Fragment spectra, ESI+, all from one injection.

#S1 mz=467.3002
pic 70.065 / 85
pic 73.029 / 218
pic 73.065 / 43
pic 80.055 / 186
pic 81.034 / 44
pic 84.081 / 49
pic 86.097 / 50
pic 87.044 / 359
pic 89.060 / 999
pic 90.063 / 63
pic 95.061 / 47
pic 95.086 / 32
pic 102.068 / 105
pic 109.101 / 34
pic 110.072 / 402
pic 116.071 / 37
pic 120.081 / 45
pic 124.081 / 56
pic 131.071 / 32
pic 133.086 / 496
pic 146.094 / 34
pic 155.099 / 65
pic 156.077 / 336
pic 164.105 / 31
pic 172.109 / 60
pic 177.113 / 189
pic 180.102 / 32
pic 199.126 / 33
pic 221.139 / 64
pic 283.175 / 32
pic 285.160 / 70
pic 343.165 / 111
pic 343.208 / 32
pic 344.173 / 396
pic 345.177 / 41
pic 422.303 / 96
By mass alone: 172.109 C7H14N3O2+, 156.077 C6H10N3O2+, 133.086 C6H13O3+, 110.072 C5H8N3+, 89.060 C4H9O2+, 87.044 C4H7O2+, 73.029 C3H5O2+, 70.065 C4H8N+. tR 3.3 min.

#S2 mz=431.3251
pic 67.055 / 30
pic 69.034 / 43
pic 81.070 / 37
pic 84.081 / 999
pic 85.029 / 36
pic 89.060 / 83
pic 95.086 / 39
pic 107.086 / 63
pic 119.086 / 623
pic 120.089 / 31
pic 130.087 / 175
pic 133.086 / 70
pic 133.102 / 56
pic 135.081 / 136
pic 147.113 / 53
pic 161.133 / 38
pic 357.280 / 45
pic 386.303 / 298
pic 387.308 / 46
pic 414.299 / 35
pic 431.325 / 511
Probably FA 18:2 amide of lysine, C24H44N2O3, as [M+Na]+. This ion alone may not settle the call. tR 4.9 min.
Peak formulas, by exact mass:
  69.034 C4H5O+
  84.081 C5H10N+
  107.086 C8H11+
  119.086 C9H11+
  130.087 C6H12NO2+
  133.102 C10H13+
  135.081 C9H11O+
  147.113 C6H15N2O2+
  357.280 C24H37O2+
  386.303 C23H41NNaO2+
  431.325 precursor

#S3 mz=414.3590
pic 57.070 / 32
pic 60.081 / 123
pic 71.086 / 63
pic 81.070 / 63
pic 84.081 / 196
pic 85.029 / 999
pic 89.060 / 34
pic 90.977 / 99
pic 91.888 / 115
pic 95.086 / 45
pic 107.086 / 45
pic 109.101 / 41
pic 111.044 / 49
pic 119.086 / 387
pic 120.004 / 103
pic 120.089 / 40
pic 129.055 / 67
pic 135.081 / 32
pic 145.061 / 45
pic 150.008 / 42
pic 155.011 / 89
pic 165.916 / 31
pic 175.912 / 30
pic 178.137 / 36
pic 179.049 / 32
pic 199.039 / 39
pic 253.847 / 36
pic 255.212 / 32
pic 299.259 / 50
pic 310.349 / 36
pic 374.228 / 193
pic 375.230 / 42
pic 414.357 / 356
Best ion formula, uncertain: C24H48NO4+. Class: Fatty Acyls. tR 5.5 min.
Peak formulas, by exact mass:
  60.081 C3H10N+
  71.086 C5H11+
  81.070 C6H9+
  84.081 C5H10N+
  85.029 C4H5O2+
  95.086 C7H11+
  107.086 C8H11+
  109.101 C8H13+
  111.044 C6H7O2+
  119.086 C9H11+
  129.055 C6H9O3+
  299.259 C18H35O3+
  414.357 precursor

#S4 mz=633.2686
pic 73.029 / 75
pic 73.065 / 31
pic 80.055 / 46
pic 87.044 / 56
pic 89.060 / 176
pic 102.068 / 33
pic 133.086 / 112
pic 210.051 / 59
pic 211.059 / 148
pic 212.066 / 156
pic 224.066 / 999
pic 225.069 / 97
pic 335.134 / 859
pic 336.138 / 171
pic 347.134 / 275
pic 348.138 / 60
By mass alone: 133.086 C6H13O3+, 89.060 C4H9O2+, 87.044 C4H7O2+, 73.029 C3H5O2+. tR 5.9 min.

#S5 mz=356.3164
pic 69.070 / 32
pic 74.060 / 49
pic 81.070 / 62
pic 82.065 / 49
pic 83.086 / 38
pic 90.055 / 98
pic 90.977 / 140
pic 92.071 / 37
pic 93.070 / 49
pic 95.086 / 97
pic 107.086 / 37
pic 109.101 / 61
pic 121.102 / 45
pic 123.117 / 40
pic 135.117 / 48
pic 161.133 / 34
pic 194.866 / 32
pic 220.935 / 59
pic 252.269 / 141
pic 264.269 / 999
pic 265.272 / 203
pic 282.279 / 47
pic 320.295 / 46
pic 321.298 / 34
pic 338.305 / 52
A weak lead: Cer 21:1;O2, C21H41NO3, [M+H]+. tR 6.0 min.
Peak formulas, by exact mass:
  74.060 C3H8NO+
  81.070 C6H9+
  82.065 C5H8N+
  90.055 C3H8NO2+
  93.070 C7H9+
  95.086 C7H11+
  109.101 C8H13+
  121.102 C9H13+
  135.117 C10H15+
  252.269 C17H34N+
  264.269 C18H34N+
  282.279 C18H36NO+
  320.295 C21H38NO+
  338.305 C21H40NO2+

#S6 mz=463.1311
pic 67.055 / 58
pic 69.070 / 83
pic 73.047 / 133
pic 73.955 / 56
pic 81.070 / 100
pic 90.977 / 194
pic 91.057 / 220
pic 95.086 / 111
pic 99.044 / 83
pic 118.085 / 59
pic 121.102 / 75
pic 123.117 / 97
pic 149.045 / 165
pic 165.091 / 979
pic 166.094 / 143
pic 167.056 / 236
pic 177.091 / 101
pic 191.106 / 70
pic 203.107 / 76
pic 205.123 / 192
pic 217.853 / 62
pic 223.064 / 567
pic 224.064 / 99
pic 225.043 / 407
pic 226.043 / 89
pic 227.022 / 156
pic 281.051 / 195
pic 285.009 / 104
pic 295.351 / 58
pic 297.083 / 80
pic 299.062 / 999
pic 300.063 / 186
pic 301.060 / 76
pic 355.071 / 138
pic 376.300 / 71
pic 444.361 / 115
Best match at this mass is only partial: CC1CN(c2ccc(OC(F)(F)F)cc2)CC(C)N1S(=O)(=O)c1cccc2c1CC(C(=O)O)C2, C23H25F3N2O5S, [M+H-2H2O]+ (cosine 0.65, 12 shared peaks). By mass alone: 165.091 C10H13O2+, 149.045 C5H9O5+, 123.117 C9H15+, 121.102 C9H13+, 99.044 C5H7O2+, 95.086 C7H11+, 81.070 C6H9+, 69.070 C5H9+, 67.055 C5H7+. tR 6.4 min.

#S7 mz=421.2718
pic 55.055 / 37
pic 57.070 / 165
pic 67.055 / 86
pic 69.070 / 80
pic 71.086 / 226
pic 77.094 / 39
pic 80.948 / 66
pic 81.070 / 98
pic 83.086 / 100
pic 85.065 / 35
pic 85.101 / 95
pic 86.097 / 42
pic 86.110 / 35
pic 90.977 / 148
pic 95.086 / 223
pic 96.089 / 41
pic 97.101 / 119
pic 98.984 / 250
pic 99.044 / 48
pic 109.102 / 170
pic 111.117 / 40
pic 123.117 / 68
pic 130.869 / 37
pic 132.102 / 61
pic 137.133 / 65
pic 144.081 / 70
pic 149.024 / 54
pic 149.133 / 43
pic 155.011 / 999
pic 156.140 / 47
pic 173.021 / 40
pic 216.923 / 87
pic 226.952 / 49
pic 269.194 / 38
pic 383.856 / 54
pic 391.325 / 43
Best ion formula, uncertain: C21H42O6P+. tR 6.9 min.
Possible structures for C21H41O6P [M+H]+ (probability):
  CPA(18:0/0:0), CCCCCCCCCCCCCCCCCC(=O)OCC1COP(=O)(O)O1 0.41
  not listed 0.59
Peak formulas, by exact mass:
  57.070 C4H9+
  67.055 C5H7+
  69.070 C5H9+
  71.086 C5H11+
  81.070 C6H9+
  83.086 C6H11+
  85.101 C6H13+
  95.086 C7H11+
  97.101 C7H13+
  98.984 H4O4P+
  99.044 C5H7O2+
  109.102 C8H13+
  123.117 C9H15+
  137.133 C10H17+
  149.024 C8H5O3+
  149.133 C11H17+
  155.011 C3H8O5P+

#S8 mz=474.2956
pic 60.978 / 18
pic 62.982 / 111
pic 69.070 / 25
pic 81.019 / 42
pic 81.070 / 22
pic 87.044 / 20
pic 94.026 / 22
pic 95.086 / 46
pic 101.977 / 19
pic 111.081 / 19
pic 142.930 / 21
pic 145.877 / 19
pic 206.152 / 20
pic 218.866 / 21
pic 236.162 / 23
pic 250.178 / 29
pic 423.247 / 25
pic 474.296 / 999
By mass alone: 111.081 C7H11O+, 95.086 C7H11+, 87.044 C4H7O2+, 81.070 C6H9+, 69.070 C5H9+. tR 6.9 min.

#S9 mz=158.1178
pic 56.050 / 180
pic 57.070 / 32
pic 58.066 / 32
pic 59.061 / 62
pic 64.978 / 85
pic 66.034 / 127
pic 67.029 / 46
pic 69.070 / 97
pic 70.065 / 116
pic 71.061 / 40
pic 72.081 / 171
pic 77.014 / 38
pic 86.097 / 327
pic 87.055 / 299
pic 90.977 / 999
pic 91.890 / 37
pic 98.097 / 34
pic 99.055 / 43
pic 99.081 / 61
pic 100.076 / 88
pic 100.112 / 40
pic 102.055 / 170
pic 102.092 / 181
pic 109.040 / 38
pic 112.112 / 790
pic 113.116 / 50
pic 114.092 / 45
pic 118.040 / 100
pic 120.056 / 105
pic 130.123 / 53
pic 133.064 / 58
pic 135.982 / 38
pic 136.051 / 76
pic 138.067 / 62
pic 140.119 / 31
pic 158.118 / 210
C8H16NO2+; most likely C8H15NO2 as [M+H]+. No structure assigned. Class: Carboxylic acids and derivatives. tR 7.2 min.
Peak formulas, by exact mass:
  56.050 C3H6N+
  66.034 C4H4N+
  69.070 C5H9+
  70.065 C4H8N+
  72.081 C4H10N+
  86.097 C5H12N+
  99.081 C6H11O+
  100.076 C5H10NO+
  100.112 C6H14N+
  102.055 C4H8NO2+
  102.092 C5H12NO+
  112.112 C7H14N+
  114.092 C6H12NO+
  130.123 C7H16NO+
  158.118 precursor

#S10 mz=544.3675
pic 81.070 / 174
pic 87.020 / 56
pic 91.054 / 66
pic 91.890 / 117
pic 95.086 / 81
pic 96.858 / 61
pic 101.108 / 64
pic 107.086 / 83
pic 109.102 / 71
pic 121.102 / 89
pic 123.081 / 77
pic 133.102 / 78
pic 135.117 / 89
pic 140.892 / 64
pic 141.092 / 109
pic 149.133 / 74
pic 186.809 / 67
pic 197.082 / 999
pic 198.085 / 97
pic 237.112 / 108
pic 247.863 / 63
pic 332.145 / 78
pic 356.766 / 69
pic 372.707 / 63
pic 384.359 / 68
By mass alone: 149.133 C11H17+, 141.092 C8H13O2+, 135.117 C10H15+, 133.102 C10H13+, 123.081 C8H11O+, 121.102 C9H13+, 109.102 C8H13+, 107.086 C8H11+, 101.108 C5H13N2+, 95.086 C7H11+, 91.054 C7H7+, 81.070 C6H9+. tR 7.3 min.

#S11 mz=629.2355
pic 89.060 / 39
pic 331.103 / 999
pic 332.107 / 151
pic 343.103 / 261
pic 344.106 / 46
Candidate ion formulas, none certain: C31H37N2O12+ (83% of fragment height). tR 7.4 min.

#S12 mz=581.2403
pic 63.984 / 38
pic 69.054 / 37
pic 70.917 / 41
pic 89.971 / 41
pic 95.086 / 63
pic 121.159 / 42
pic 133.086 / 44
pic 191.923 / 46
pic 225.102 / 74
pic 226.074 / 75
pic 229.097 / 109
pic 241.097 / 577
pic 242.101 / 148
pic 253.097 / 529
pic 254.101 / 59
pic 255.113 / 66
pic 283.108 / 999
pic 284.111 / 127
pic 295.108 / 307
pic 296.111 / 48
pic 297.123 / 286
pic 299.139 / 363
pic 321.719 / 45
Candidate ion formulas, none certain: C33H33N4O6+ (85% of fragment height). By mass alone: 95.086 C7H11+. tR 7.4 min.

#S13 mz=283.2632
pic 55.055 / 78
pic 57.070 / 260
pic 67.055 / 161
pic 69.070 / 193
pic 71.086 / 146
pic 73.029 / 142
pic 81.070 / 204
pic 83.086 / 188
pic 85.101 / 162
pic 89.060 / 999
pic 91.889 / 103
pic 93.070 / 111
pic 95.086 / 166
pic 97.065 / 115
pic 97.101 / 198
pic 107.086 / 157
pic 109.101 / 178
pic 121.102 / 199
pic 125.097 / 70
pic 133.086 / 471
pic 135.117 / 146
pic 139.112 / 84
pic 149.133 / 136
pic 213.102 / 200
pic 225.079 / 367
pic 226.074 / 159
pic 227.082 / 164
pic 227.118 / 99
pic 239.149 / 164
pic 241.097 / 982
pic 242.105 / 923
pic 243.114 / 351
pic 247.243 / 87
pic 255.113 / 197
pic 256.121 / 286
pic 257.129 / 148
A weak lead: FA 18:1, C18H34O2, [M+H]+. tR 7.5 min.

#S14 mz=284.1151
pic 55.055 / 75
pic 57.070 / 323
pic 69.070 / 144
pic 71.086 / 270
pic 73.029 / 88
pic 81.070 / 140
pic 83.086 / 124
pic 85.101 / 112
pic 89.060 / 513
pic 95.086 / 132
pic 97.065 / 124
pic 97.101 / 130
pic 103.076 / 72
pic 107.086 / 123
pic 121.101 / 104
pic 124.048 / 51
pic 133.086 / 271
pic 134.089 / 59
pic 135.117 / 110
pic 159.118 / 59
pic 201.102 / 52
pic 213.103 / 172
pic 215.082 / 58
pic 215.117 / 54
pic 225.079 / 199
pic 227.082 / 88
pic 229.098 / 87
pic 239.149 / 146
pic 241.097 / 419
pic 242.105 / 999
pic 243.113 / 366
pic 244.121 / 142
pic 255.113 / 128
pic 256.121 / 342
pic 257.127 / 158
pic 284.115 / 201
Precursor loses CO to 256.121, C2H2O to 242.105. By mass alone: 135.117 C10H15+, 133.086 C6H13O3+, 121.101 C9H13+, 107.086 C8H11+, 103.076 C5H11O2+, 97.101 C7H13+, 97.065 C6H9O+, 95.086 C7H11+, 89.060 C4H9O2+, 85.101 C6H13+, 83.086 C6H11+, 81.070 C6H9+, 73.029 C3H5O2+, 71.086 C5H11+, 69.070 C5H9+, 57.070 C4H9+. tR 7.5 min.

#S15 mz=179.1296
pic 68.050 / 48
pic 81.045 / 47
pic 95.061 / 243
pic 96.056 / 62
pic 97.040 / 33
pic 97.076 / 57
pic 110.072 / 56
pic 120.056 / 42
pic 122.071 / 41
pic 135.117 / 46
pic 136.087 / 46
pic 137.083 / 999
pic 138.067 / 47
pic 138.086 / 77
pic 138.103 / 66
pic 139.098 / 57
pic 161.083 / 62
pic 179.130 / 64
C9H15N4+; most likely C9H14N4 as [M+H]+. No structure assigned. tR 7.5 min.
Peak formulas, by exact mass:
  68.050 C4H6N+
  81.045 C4H5N2+
  95.061 C5H7N2+
  96.056 C4H6N3+
  97.076 C5H9N2+
  110.072 C5H8N3+
  120.056 C6H6N3+
  122.071 C6H8N3+
  136.087 C7H10N3+
  137.083 C6H9N4+
  138.103 C7H12N3+
  139.098 C6H11N4+
  179.130 precursor

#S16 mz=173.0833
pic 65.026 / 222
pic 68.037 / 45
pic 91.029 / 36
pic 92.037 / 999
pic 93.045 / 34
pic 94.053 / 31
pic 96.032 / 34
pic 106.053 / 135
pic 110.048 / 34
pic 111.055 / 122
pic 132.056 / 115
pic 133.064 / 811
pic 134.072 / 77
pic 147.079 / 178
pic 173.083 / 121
By mass alone: 132.056 C7H6N3+. tR 7.6 min.

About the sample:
Source: Homo sapiens
Instrument: Q Exactive
Preparation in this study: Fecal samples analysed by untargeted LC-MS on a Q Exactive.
Material: feces
Clinical group: inflammatory bowel disease
Data set: IBD Stool Samples Metabolomics
